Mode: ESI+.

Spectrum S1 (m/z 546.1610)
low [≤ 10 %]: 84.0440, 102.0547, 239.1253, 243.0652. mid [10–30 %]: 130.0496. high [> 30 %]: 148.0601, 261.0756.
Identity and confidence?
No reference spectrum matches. Ranked ion formulas (unconfirmed): C26H28NO12+ 0.88. Low-mass fragments fit 130.0496 C5H8NO3+, 84.0440 C4H6NO+. Elutes at 5.0 min.

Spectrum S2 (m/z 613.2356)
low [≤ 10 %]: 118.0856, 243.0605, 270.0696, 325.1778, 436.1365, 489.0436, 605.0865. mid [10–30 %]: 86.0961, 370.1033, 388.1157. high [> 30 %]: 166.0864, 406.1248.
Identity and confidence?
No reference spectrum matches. Formula: undetermined. Low-mass fragments fit 166.0864 C9H12NO2+, 118.0856 C5H12NO2+, 86.0961 C5H12N+. Elutes at 5.0 min.

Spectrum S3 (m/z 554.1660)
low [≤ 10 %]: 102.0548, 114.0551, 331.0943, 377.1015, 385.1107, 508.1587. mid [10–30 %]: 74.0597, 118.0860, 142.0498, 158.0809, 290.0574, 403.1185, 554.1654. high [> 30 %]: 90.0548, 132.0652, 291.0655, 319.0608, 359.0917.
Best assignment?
Best ion formula, uncertain: C28H28NO11+. Elutes at 5.0 min.

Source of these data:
Species: Amycolatopsis japonicum
MS platform: Orbitrap ID-X
Preparation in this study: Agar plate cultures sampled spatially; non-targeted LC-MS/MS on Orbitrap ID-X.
Setting: agar plate
Data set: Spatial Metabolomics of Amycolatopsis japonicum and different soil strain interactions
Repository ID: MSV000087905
